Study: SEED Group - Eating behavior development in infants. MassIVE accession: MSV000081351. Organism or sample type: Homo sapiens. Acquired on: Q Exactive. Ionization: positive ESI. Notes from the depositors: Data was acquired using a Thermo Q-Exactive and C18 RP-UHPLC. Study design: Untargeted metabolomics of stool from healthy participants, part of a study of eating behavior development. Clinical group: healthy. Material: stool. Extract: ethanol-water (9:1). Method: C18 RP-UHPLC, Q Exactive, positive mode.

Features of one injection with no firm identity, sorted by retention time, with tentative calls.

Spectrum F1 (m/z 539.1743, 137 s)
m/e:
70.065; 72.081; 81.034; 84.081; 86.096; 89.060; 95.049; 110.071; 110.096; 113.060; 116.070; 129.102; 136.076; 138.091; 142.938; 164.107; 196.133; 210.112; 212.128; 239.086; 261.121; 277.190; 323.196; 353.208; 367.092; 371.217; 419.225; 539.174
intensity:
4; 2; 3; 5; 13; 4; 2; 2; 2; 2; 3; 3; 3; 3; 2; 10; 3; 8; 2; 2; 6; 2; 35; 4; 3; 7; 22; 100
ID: Fragments with one fitting formula: 164.107 C10H14NO+, 138.091 C8H12NO+, 136.076 C8H10NO+, 129.102 C6H13N2O+, 116.070 C5H10NO2+, 113.060 C6H9O2+, 110.096 C7H12N+, 110.071 C5H8N3+, 95.049 C6H7O+, 89.060 C4H9O2+, 86.096 C5H12N+, 84.081 C5H10N+, 81.034 C5H5O+, 72.081 C4H10N+, 70.065 C4H8N+. Commonly read as 86.096 (leucine or isoleucine immonium), 84.081 (lysine or pipecolate immonium), though other structures fit. No confident formula. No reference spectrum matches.

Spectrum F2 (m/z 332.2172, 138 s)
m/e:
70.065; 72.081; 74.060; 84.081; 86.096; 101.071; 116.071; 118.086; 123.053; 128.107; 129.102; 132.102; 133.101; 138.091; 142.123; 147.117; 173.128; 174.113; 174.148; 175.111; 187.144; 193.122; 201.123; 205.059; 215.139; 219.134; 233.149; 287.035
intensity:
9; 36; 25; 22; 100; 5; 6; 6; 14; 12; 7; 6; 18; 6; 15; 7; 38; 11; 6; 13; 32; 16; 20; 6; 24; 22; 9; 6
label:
C4H8N+; C4H10N+; C3H8NO+; C5H10N+; C5H12N+; C4H9N2O+; C5H10NO2+; C5H12NO2+; -; C7H14NO+; C6H13N2O+; C6H14NO2+; -; C8H12NO+ loss of C7H18N2O4; C8H16NO+ loss of C7H14N2O4; C11H15+ loss of C4H15N3O5; C8H17N2O2+ loss of C7H13NO3; C8H16NO3+ loss of C7H14N2O2; C9H20NO2+ loss of C6H10N2O3; C12H15O+ loss of C3H15N3O4; C9H19N2O2+ loss of C6H11NO3; C12H17O2+ loss of C3H13N3O3; C9H17N2O3+ loss of C6H13NO2; -; C10H19N2O3+ loss of C5H11NO2; C9H19N2O4+ loss of C6H11NO; C10H21N2O4+ loss of C5H9NO; -
ID: Ion C15H30N3O5+, likely [M+H]+ of C15H29N3O5; structure open.
Ranked candidates for C15H29N3O5 [M+H]+: Leu-Thr-Val, CC(C)CC(N)C(=O)NC(C(=O)NC(C(=O)O)C(C)C)C(C)O 7% | Val-Thr-Leu, CC(C)CC(NC(=O)C(NC(=O)C(N)C(C)C)C(C)O)C(=O)O 7% | other 86%

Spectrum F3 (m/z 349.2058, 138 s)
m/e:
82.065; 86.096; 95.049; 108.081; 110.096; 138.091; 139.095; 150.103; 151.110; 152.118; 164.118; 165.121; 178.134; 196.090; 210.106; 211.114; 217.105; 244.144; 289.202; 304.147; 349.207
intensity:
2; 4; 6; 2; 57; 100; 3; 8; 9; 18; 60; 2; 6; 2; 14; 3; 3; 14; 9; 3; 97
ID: Fragments with one fitting formula: 164.118 C9H14N3+, 152.118 C8H14N3+, 150.103 C8H12N3+, 138.091 C8H12NO+, 110.096 C7H12N+, 95.049 C6H7O+. Formula candidates: C18H29N4OS+ (score 0.10, explains 95%). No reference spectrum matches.

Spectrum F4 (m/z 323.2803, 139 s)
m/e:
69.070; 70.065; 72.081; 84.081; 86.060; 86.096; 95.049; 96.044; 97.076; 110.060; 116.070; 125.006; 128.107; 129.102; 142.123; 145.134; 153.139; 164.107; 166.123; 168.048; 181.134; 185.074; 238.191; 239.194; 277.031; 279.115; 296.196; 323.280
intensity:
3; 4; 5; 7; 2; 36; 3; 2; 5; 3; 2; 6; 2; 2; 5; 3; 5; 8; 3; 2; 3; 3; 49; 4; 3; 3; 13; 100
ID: Fragments with one fitting formula: 166.123 C10H16NO+, 164.107 C10H14NO+, 153.139 C9H17N2+, 145.134 C7H17N2O+, 142.123 C8H16NO+, 110.060 C6H8NO+, 97.076 C5H9N2+, 95.049 C6H7O+, 86.096 C5H12N+, 84.081 C5H10N+, 72.081 C4H10N+, 70.065 C4H8N+, 69.070 C5H9+. Commonly read as 86.096 (leucine or isoleucine immonium), though other structures fit. Formula candidates: C18H35N4O+ (score 0.22, explains 78%). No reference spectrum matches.

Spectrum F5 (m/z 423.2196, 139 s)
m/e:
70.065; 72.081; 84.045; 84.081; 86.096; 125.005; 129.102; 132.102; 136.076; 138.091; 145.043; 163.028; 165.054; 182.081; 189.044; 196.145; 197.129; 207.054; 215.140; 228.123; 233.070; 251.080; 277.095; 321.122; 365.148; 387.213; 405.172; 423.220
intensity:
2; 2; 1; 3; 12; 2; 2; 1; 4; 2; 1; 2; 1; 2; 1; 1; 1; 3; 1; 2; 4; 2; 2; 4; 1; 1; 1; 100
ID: Fragments with one fitting formula: 138.091 C8H12NO+, 136.076 C8H10NO+, 132.102 C6H14NO2+, 129.102 C6H13N2O+, 86.096 C5H12N+, 84.081 C5H10N+, 84.045 C4H6NO+, 72.081 C4H10N+, 70.065 C4H8N+. Commonly read as 136.076 (tyrosine immonium), 86.096 (leucine or isoleucine immonium), 84.081 (lysine or pipecolate immonium), though other structures fit. No confident formula. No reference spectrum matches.

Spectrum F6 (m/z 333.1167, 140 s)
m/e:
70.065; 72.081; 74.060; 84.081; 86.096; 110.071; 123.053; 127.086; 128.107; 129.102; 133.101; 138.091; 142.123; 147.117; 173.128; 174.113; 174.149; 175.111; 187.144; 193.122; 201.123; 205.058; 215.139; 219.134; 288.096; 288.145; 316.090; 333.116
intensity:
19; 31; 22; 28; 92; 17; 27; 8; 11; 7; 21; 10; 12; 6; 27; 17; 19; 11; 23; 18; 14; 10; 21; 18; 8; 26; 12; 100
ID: Neutral losses: NH3 to 316.090. Fragments with one fitting formula: 174.113 C8H16NO3+, 147.117 C11H15+, 142.123 C8H16NO+, 138.091 C8H12NO+, 129.102 C6H13N2O+, 128.107 C7H14NO+, 127.086 C6H11N2O+, 110.071 C5H8N3+, 86.096 C5H12N+, 84.081 C5H10N+, 74.060 C3H8NO+, 72.081 C4H10N+, 70.065 C4H8N+. Commonly read as 110.071 (histidine immonium), 86.096 (leucine or isoleucine immonium), 84.081 (lysine or pipecolate immonium), though other structures fit. Formula candidates: C13H18N4NaO5+ (score 0.13, explains 85%). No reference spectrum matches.

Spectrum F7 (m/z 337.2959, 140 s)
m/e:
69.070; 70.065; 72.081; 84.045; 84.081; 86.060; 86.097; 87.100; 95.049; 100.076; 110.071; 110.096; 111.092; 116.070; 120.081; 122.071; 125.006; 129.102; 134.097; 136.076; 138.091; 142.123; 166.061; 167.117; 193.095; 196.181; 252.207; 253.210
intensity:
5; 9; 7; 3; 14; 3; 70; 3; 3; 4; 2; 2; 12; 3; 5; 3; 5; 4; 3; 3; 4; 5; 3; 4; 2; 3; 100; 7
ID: Fragments with one fitting formula: 111.092 C6H11N2+, 86.097 C5H12N+, 84.081 C5H10N+, 72.081 C4H10N+, 70.065 C4H8N+. Commonly read as 86.097 (leucine or isoleucine immonium), though other structures fit. Formula candidates: C19H37N4O+ (score 0.38, explains 83%). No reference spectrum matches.

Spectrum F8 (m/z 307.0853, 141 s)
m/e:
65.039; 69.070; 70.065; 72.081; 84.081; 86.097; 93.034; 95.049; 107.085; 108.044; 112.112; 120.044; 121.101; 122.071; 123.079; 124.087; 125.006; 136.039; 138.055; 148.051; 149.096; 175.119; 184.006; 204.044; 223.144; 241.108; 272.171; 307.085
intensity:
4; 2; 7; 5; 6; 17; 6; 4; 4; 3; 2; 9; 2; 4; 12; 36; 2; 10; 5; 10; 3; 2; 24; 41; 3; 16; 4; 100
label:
C5H5+; C5H9+; C4H8N+; C4H10N+; C5H10N+; -; C6H5O+; C6H7O+; C8H11+ loss of C5H4N4O3S; C6H6NO+ loss of C7H9N3O2S; -; C7H6NO+ loss of C6H9N3O2S; -; C6H8N3+ loss of C7H7NO3S; C6H9N3+•; C6H10N3+ loss of C7H5NO3S; C6H5OS+ loss of C7H10N4O2; C7H6NO2+ loss of C6H9N3OS; C7H8NO2+ loss of C6H7N3OS; C7H6N3O+ loss of C6H9NO2S; C10H13O+ loss of C3H2N4O2S; -; C7H6NO3S+ loss of C6H9N3; C6H10N3O3S+ loss of C7H5N; -; C13H13N4O+ loss of H2O2S; -; C13H15N4O3S+ (precursor)
ID: [M+H]+ of C13H14N4O3S; a weak lead is Cc1cc(C)nc(NS(=O)(=O)c2ccc(NC=O)cc2)n1 or something close to it.
Ranked candidates for C13H14N4O3S [M+H]+: Cc1cc(C)nc(NS(=O)(=O)c2ccc(NC=O)cc2)n1 41% | formylsulfamethin, Cc1cc(NS(=O)(=O)c2ccc(NC=O)cc2)nc(C)n1 8% | C=Nc1ccc(S(=O)(=O)Nc2nc(C)cc(C)n2)cc1O (in silico) 3% | other 48%
